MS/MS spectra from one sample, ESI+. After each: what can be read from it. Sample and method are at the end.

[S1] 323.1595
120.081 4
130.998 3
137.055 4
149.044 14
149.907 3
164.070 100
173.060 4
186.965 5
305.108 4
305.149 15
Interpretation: C16H23N2O5+; most likely C16H22N2O5 as [M+H]+. No structure assigned. Confidence 0.87. RT = 6.2 min.
Peak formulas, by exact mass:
137.055 C3H9N2O4+ (loss of C13H14O)
149.044 C5H9O5+ (loss of C11H14N2)
164.070 C9H10NO2+ (loss of C7H13NO3)
173.060 C11H9O2+ (loss of C5H14N2O3)
305.149 C16H21N2O4+ (loss of H2O)

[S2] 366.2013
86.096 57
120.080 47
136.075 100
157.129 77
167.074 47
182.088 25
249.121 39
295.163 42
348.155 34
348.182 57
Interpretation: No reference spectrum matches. Formula: undetermined. Low-mass fragments fit 86.096 C5H12N+. RT = 6.2 min

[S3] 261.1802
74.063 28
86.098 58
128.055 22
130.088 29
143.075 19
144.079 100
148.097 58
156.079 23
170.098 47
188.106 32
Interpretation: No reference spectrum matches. Formula: undetermined. Low-mass fragments fit 148.097 C6H14NO3+. RT = 6.2 min

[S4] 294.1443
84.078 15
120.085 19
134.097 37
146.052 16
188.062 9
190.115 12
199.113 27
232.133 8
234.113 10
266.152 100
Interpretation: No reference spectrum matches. Candidate ion formulas, none certain: C14H20N3O4+, score 0.08. Low-mass fragments fit 134.097 C9H12N+. RT = 6.2 min

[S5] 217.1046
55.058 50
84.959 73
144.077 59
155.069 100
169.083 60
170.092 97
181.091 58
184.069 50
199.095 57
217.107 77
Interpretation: Tentative composition C13H14NO2+. What was isolated is the M+1 isotope of that ion. RT = 6.2 min

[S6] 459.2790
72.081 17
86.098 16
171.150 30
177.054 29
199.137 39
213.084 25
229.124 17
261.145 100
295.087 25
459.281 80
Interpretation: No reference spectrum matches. Formula: undetermined. Low-mass fragments fit 72.081 C4H10N+. RT = 6.2 min

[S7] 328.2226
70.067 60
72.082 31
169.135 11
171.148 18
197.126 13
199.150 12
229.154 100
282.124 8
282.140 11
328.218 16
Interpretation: Tentative composition C16H30N3O4+. The call may need more than this one scan. Confidence 0.59. RT = 6.2 min.
Peak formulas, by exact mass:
72.082 C4H10N+
169.135 C9H17N2O+ (loss of C7H13NO3)
199.150 C15H19+ (loss of CH11N3O4)
229.154 C11H21N2O3+ (loss of C5H9NO)

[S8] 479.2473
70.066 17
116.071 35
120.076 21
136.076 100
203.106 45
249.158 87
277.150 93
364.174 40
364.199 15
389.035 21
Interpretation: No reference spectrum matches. Formula: undetermined. Low-mass fragments fit 116.071 C5H10NO2+, 70.066 C4H8N+. RT = 6.2 min

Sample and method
Source given for the study: vinegar
Mass spectrometer: Agilent 5977B,  TripleTOF5600
Material: commercial vinegar
Title: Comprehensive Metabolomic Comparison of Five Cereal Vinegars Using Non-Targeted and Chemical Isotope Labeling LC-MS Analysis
